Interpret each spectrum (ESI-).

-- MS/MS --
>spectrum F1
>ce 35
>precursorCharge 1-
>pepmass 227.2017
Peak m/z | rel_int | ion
59.0135 | 40 | C2H3O2-
79.0767 | 8 | 
91.0654 | 8 | 
125.0378 | 8 | 
227.2011 | 100 | precursor
Interpretation: C14H27O2-; most likely C14H28O2 as [M-H]-. No structure assigned. Estimated probability 0.76. Retention 0.6 min.
Structure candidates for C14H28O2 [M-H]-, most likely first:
Dodecyl acetate, CCCCCCCCCCCCOC(C)=O: 0.21
none of these: 0.79

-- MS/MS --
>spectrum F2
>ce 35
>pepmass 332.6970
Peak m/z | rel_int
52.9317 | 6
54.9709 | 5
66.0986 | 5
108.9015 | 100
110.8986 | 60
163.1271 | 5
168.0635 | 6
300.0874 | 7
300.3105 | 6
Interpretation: Reads as inorganic or metal-containing ion. Estimated probability 0.65. Retention 0.6 min.

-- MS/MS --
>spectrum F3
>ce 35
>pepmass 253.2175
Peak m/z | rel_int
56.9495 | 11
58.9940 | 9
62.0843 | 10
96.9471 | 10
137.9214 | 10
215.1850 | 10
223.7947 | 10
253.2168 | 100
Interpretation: Tentative composition C16H29O2-. Retention 0.6 min.

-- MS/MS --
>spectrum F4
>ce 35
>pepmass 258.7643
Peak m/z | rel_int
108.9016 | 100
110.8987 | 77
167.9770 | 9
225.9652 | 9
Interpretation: Reads as inorganic or metal-containing ion. Estimated probability 0.65. Retention 0.6 min.

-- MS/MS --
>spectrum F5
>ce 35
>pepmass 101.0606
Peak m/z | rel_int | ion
59.0134 | 100 | C2H3O2-
60.0167 | 16 | 
101.0602 | 20 | precursor
Interpretation: C5H9O2-; most likely C5H10O2 as [M-H]-. No structure assigned. Estimated probability 0.78. Retention 0.6 min.
Structure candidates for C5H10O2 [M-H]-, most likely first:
Propyl acetate, CCCOC(C)=O: 0.11
Isopropyl acetate, CC(=O)OC(C)C: 0.11
none of these: 0.78

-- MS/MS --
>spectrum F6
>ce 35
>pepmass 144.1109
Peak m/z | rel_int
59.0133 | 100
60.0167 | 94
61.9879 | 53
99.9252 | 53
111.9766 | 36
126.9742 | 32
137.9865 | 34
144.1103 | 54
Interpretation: Tentative composition C8H15O2-. The selected precursor is its M+1 isotope peak. Retention 0.6 min.

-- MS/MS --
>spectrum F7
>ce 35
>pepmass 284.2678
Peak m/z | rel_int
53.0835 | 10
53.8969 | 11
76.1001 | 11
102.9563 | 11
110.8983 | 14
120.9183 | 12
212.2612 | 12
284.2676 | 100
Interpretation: Tentative composition C18H35O2-. The selected precursor is its M+1 isotope peak. Retention 0.6 min.

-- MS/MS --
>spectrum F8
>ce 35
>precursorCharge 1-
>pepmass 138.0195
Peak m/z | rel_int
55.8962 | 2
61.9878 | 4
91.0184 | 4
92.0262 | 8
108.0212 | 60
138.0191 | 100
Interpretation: C6H4NO3-; most likely C6H5NO3 as [M-H]-. No structure assigned. Retention 0.6 min.

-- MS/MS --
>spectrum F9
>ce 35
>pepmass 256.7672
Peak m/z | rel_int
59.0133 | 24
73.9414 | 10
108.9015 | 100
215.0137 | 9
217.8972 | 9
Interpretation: Reads as inorganic or metal-containing ion. Estimated probability 0.65. The spectrum may be mixed. Retention 0.6 min.

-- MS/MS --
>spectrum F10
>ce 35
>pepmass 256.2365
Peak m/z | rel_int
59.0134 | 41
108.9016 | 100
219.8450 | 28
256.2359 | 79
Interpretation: Composition C16H31O2-; not identified further. The selected precursor is its M+1 isotope peak. The spectrum may be mixed. Retention 0.6 min.

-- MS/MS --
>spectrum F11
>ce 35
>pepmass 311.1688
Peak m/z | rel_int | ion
59.0134 | 7 | C2H3O2-
74.0037 | 6 | 
99.8828 | 6 | 
121.1068 | 5 | 
128.9593 | 8 | 
156.9575 | 5 | 
159.9811 | 5 | 
183.0116 | 47 | C8H7O3S-
311.1681 | 100 | precursor
Interpretation: C17H27O3S-; most likely C17H28O3S as [M-H]-. No structure assigned. A better scan would help confirm this. Estimated probability 0.79. Retention 0.6 min.
Structure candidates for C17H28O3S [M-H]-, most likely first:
4-undecan-3-ylbenzenesulfonic acid, CCCCCCCCC(CC)c1ccc(S(=O)(=O)O)cc1: 0.15
4-undecylbenzenesulfonic acid, CCCCCCCCCCCc1ccc(S(=O)(=O)O)cc1: 0.07
C11-LAS, CCCCCCC(CCCC)c1ccc(S(=O)(=O)O)cc1: 0.04
4-undecan-2-ylbenzenesulfonic acid, CCCCCCCCCC(C)c1ccc(S(=O)(=O)O)cc1: 0.03
none of these: 0.71

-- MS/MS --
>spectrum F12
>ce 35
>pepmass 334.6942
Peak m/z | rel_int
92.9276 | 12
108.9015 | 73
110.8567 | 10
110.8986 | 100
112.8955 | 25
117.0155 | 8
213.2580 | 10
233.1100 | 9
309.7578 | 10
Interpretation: Reads as inorganic or metal-containing ion. Estimated probability 0.80. Retention 0.6 min.

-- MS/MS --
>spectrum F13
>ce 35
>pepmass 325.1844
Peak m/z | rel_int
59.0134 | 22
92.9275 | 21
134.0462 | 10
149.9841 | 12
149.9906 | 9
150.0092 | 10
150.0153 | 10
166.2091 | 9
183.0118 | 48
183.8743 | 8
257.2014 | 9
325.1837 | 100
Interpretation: Tentative composition C18H29O3S-. A better scan would help confirm this. Retention 0.6 min.

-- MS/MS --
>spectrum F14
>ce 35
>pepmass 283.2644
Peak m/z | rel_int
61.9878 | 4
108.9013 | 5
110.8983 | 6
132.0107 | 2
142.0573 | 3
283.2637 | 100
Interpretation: Tentative composition C18H35O2-. Retention 0.7 min.

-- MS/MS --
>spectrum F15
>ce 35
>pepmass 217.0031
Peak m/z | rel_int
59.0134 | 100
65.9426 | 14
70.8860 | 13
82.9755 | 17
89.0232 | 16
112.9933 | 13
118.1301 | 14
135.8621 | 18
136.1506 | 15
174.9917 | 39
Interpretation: Losses from the precursor: C2H2O to 174.9917. Retention 0.7 min.

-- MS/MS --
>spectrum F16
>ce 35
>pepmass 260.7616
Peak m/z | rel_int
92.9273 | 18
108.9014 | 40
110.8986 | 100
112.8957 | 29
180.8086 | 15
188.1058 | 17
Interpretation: Reads as inorganic or metal-containing ion. A better scan would help confirm this. Estimated probability 0.78. Retention 0.7 min.

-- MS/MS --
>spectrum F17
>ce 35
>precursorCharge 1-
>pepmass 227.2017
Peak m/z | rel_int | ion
57.9995 | 9 | 
59.0136 | 47 | C2H3O2-
176.9942 | 9 | 
227.2012 | 100 | precursor
Interpretation: C14H27O2-; most likely C14H28O2 as [M-H]-. No structure assigned. Estimated probability 0.75. Retention 0.7 min.
Structure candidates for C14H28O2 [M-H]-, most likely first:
Dodecyl acetate, CCCCCCCCCCCCOC(C)=O: 0.25
none of these: 0.75

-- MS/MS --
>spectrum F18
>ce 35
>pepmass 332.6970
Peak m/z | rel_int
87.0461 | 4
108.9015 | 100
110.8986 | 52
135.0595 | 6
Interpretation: Reads as inorganic or metal-containing ion. Estimated probability 0.65. Retention 0.7 min.

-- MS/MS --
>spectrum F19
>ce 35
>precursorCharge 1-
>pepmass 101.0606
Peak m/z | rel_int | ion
55.9903 | 11 | 
57.9170 | 13 | 
59.0135 | 100 | C2H3O2-
72.9712 | 12 | 
101.0601 | 32 | precursor
Interpretation: C5H9O2-; most likely C5H10O2 as [M-H]-. No structure assigned. A better scan would help confirm this. Estimated probability 0.72. Retention 0.7 min.

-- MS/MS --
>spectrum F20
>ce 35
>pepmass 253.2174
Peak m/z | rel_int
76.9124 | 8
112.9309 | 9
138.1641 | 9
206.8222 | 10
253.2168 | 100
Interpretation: Tentative composition C16H29O2-. Retention 0.7 min.

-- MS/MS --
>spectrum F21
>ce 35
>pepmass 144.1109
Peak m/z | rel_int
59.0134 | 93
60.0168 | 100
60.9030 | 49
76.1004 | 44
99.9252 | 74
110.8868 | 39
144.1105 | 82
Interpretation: Composition C8H15O2-; not identified further. The selected precursor is its M+1 isotope peak. Retention 0.7 min.

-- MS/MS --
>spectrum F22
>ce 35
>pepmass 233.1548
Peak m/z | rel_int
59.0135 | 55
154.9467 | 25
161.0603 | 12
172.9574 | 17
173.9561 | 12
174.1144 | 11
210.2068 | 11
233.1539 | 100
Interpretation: Composition C15H21O2-; not identified further. A better scan would help confirm this. Retention 0.7 min.

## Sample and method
Organism or sample type: Vibrio cholerae
Mass spectrometer: Thermo Fusion Orbitrap
Strain: N16961 background
Method: hilic neg
Material: bacterial cells
This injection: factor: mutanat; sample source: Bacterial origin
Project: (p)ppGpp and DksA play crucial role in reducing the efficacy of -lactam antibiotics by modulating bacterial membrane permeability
